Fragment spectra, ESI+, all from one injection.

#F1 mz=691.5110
large (> 30 %): 689.479,689.439,688.505,686.005,654.482,653.461,634.943,484.375,483.360,465.332,414.217,397.220 [C16H33N2O9+],381.126,377.228,365.125,358.762,298.165,262.196,233.175 [C12H25O4+],227.127 [C12H19O4+],210.084,209.079 [C11H13O4+],192.162,179.067 [C5H11N2O5+],177.157 [C8H21N2O2+],125.095 [C8H13O+],123.086,109.104
-> Tentative composition C36H71N2O10+. This ion alone may not settle the call. Confidence 0.61. Eluted at 8.2 min.

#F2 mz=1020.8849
large (> 30 %): 1016.259,750.437,713.534,666.219,642.510 [C40H68NO5+],621.469,563.779,560.230,523.288,465.319 [C27H45O6+],458.316,432.088,415.265 [C29H35O2+],365.138,347.283,341.057,313.272 [C19H37O3+],290.244,283.081,255.050,231.201,217.168,213.170,149.064,130.007,117.092 [C6H13O2+],116.118,115.114
-> Tentative composition C66H118NO6+. This scan alone may not settle the call. Confidence 0.72. Eluted at 8.3 min.

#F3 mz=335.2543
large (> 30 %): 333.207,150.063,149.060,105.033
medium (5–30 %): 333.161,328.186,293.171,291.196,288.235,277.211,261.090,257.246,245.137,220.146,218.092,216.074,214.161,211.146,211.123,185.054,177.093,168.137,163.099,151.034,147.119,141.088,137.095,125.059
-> Tentative composition C19H36NaO3+. This ion alone may not settle the call. Eluted at 4.8 min.

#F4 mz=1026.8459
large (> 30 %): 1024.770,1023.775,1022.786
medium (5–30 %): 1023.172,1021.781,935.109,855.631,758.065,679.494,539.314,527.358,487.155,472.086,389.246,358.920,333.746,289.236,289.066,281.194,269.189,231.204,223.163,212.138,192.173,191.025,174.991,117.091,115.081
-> Tentative composition C67H112NO6+. Eluted at 8.3 min.

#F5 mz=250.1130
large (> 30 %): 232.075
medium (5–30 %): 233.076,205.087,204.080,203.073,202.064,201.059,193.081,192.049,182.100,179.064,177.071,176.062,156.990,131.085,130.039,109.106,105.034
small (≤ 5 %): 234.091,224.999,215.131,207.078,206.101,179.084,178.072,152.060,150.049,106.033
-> Reads as metal adduct ion. Confidence 0.75. Eluted at 7.3 min.

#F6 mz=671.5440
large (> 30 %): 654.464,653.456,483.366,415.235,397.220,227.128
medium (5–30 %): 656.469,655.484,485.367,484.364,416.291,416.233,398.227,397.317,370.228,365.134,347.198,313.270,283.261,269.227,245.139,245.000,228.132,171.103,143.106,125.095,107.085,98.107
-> Tentative composition C39H75O8+. This ion alone may not settle the call. Some main peaks are unassigned, so the spectrum may be mixed. Eluted at 8.2 min.

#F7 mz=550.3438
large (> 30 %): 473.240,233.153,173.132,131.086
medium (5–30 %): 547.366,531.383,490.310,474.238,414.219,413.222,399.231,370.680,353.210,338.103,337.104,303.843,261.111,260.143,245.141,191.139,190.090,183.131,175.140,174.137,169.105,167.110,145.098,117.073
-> Tentative composition C23H52NO13+. This spectrum alone may not be enough to confirm it. Eluted at 5.1 min.

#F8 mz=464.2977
large (> 30 %): 387.202,147.117 [C11H15+]
medium (5–30 %): 464.297 [precursor],462.296,430.253 [C25H36NO5+ loss of CH6O],404.234,389.205,388.202,361.089,334.698,328.068,327.179 [C17H27O6+],312.228,312.179 [C16H26NO5+],298.159,239.132,227.133,221.085,208.137,207.134 [C13H19O2+],195.102 [C11H15O3+],148.121,125.092,119.089,110.071,105.068 [C8H9+],95.084 [C7H11+],91.054 [C7H7+]
-> Tentative composition C26H42NO6+. This spectrum alone may not be enough to confirm it. Confidence 0.57. Eluted at 4.9 min.

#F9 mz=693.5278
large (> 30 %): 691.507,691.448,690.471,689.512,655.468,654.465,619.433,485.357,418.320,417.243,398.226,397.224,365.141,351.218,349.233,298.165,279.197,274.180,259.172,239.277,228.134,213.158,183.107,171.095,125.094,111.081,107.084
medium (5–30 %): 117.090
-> Tentative composition C39H74NaO8+. This ion alone may not settle the call. Eluted at 8.2 min.

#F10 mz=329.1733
large (> 30 %): 149.059 [C9H9O2+]
medium (5–30 %): 301.122,293.211,286.015,275.201,272.230,251.200,249.147 [C15H21O3+ loss of C5H4O],239.184,238.226,237.156,210.127,179.064,176.052,164.077,163.152,163.076 [C10H11O2+],162.143,152.062,151.110 [C10H15O+],143.107 [C8H15O2+],139.146 [C10H19+],139.076 [C8H11O2+],120.052,119.048 [C8H7O+],111.121,109.104,105.034 [C7H5O+]
-> Tentative composition C20H25O4+. This scan alone may not settle the call. Confidence 0.83. Eluted at 5.7 min.

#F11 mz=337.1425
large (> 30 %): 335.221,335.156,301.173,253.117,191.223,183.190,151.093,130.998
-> Tentative composition C19H22NaO4+. This ion alone may not settle the call. Eluted at 8.7 min.

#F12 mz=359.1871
large (> 30 %): 149.060 [C9H9O2+],105.033 [C7H5O+]
medium (5–30 %): 163.075 [C10H11O2+],150.064,106.036
small (≤ 5 %): 164.079
-> Tentative composition C21H27O5+. This scan alone may not settle the call. Confidence 0.87. Eluted at 5.4 min.

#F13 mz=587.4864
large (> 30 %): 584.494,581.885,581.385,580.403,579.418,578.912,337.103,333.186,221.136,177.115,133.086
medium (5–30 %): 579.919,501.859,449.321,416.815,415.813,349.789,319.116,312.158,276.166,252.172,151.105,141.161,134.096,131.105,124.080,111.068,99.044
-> Tentative composition C34H67O7+. Eluted at 7.1 min.

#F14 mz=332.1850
large (> 30 %): 149.059 [C9H9O2+],105.034 [C7H5O+]
medium (5–30 %): 150.064
small (≤ 5 %): 297.013,237.132,184.891,158.959,150.082,149.095,129.987,106.035
-> Tentative composition C19H26NO4+. Class: Benzene and substituted derivatives. This scan alone may not settle the call. Confidence 0.73. Eluted at 8.8 min.

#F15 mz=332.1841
large (> 30 %): 149.059 [C9H9O2+]
medium (5–30 %): 150.061,105.033 [C7H5O+]
small (≤ 5 %): 324.910
-> Tentative composition C19H26NO4+. This scan alone may not settle the call. Confidence 0.71. Eluted at 10.0 min.

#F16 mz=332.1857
large (> 30 %): 149.059 [C9H9O2+],105.033 [C7H5O+]
medium (5–30 %): 150.065,107.970,106.034
small (≤ 5 %): 303.230,279.207,277.161,269.206,268.163,249.072,193.128,161.132,149.028,135.077,133.084
-> Tentative composition C19H26NO4+. This scan alone may not settle the call. Confidence 0.70. Eluted at 9.3 min.

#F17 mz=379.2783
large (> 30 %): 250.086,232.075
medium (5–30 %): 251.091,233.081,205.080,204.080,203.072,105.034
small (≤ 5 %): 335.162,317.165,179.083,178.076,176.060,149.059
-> Tentative composition C21H40NaO4+. This ion alone may not settle the call. Some main peaks are unassigned, so the spectrum may be mixed. Eluted at 7.3 min.

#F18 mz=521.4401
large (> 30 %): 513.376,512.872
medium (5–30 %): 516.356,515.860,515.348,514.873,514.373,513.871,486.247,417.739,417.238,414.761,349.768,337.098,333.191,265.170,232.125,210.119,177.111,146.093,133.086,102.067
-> Tentative composition C29H61O7+. Eluted at 7.1 min.

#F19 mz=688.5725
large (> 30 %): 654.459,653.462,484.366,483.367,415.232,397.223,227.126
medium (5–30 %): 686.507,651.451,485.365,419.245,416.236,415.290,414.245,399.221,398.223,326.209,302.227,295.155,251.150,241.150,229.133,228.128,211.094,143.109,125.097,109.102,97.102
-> Ion C39H78NO8+, likely [M+NH4]+ of C39H74O8; structure open. Some main peaks are unassigned, so the spectrum may be mixed. Eluted at 8.2 min.

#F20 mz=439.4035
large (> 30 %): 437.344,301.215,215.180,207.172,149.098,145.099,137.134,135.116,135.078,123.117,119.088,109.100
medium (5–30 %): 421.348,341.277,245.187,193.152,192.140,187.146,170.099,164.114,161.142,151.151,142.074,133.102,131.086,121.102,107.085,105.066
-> Tentative composition C30H51N2+. Eluted at 8.3 min.

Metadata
Source: Homo sapiens
MS platform: maXis
Sample: material: skin swab
Dataset: Topobiographical molecular analysis of human skin
Accession: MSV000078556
